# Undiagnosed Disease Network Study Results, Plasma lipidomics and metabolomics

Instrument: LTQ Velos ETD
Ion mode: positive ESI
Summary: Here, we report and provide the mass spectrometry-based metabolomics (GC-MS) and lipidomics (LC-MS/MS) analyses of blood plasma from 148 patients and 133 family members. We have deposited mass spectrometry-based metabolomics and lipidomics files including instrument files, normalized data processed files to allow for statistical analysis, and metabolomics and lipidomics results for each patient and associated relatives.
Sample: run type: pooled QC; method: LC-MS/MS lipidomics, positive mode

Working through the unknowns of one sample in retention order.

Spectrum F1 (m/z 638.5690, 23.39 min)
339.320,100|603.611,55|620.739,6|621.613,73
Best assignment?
Best ion formula, uncertain: C39H76NO5+. A better scan would help confirm this. Some main peaks are unassigned, so the spectrum may be mixed.

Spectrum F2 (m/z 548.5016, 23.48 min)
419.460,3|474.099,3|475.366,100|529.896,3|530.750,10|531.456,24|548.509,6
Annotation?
The ion is C35H66NO3+. A better scan would help confirm this. Some main peaks are unassigned, so the spectrum may be mixed.

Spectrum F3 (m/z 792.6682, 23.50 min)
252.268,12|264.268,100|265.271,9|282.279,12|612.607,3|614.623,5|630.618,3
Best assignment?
Probably HexCer 42:2;O2, C48H91NO8, as [M+H-H2O]+. Confidence 0.82.
Assigned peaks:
- 252.268 C17H34N+
- 264.268 C18H34N+
- 282.279 C18H36NO+
- 614.623 C42H80NO+

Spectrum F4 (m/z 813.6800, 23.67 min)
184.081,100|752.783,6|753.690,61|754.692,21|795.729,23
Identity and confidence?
The ion is C47H94N2O6P+. A better scan would help confirm this.

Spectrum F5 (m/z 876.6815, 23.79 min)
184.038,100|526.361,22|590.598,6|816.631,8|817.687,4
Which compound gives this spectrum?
Ion C52H95NO7P+, likely [M+H]+ of C52H94NO7P; structure open. A better scan would help confirm this. Confidence 0.75.
Assigned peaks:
- 184.038 C11H6NO2+

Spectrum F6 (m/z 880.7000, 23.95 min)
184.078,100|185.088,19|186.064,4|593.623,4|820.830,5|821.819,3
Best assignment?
Best ion formula, uncertain: C52H97NO7P+. What was isolated is the M+2 isotope of that ion.

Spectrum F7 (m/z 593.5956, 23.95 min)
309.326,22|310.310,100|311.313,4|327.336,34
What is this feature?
Likely CCCCCCCCCCCCCCCCCC(=O)NCCNC(=O)CCCCCCCCCCCCCCCCC or a close isomer (C38H76N2O2, [M+H]+). Confidence 0.75.
Structure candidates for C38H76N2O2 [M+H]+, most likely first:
- CCCCCCCCCCCCCCCCCC(=O)NCCNC(=O)CCCCCCCCCCCCCCCCC 0.75
- other 0.25
Assigned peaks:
- 309.326 C20H41N2+
- 310.310 C20H40NO+
- 327.336 C20H43N2O+

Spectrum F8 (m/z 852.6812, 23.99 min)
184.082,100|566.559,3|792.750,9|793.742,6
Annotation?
Best ion formula, uncertain: C50H95NO7P+. A better scan would help confirm this.

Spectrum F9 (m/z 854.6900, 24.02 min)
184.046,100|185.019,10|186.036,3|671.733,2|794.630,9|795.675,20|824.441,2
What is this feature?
Best ion formula, uncertain: C50H95NO7P+. What was isolated is the M+2 isotope of that ion.

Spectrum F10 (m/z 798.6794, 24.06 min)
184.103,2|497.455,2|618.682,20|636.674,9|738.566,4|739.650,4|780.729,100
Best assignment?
The ion is C47H92NO8+. A better scan would help confirm this. Some main peaks are unassigned, so the spectrum may be mixed.

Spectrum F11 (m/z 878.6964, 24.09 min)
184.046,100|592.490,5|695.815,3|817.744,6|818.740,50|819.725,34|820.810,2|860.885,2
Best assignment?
Best ion formula, uncertain: C52H97NO7P+. A better scan would help confirm this.

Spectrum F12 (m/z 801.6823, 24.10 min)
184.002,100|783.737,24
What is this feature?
Best ion formula, uncertain: C46H94N2O6P+. A better scan would help confirm this.

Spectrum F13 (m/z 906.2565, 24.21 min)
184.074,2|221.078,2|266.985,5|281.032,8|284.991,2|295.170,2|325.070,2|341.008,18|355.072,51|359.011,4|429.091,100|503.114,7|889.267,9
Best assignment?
Reads as siloxane background ion. A better scan would help confirm this. Confidence 0.93.

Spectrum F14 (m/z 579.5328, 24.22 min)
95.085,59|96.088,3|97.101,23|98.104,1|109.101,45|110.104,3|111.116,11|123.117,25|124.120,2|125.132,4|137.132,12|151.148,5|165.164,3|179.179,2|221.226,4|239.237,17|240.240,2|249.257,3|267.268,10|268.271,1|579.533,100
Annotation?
Best ion formula, uncertain: C37H71O4+.
Assigned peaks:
- 95.085 C7H11+
- 97.101 C7H13+
- 109.101 C8H13+
- 111.116 C8H15+
- 123.117 C9H15+
- 125.132 C9H17+
- 137.132 C10H17+
- 151.148 C11H19+
- 165.164 C12H21+
- 221.226 C16H29+
- 239.237 C16H31O+
- 249.257 C18H33+
- 267.268 C18H35O+
- 579.533 C37H71O4+ (precursor)

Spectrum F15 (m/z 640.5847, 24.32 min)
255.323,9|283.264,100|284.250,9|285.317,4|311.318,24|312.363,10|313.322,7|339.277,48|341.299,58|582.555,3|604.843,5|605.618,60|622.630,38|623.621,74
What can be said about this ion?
Best ion formula, uncertain: C39H78NO5+.

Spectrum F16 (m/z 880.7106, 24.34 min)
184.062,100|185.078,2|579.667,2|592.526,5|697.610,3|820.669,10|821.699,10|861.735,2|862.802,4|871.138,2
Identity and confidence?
Best ion formula, uncertain: C52H99NO7P+. A better scan would help confirm this.

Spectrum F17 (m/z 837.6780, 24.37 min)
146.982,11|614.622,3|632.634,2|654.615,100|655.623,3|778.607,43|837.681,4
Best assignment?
Probably SM 42:1;O2, C47H95N2O6P, as [M+Na]+. Confidence 0.83.
Assigned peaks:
- 146.982 C2H5NaO4P+
- 778.607 C44H86NNaO6P+ (C3H9N lost)
- 837.681 C47H95N2NaO6P+ (precursor)

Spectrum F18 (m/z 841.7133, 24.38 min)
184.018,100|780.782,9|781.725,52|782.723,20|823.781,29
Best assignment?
Best ion formula, uncertain: C49H98N2O6P+. A better scan would help confirm this.

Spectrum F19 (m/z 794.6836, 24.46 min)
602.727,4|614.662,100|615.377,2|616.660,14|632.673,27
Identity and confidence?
Best ion formula, uncertain: C48H92NO7+. A better scan would help confirm this.

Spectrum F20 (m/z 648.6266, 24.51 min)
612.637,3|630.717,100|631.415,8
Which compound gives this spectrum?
Best ion formula, uncertain: C42H82NO3+. This ion alone may not settle the call. Some main peaks are unassigned, so the spectrum may be mixed.

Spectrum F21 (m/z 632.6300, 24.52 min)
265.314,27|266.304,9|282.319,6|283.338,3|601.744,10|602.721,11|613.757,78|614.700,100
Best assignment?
Reads as inorganic or metal-containing ion. Confidence 0.80.

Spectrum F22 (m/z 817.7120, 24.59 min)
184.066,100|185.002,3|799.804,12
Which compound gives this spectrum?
Best ion formula, uncertain: C47H98N2O6P+. A better scan would help confirm this.
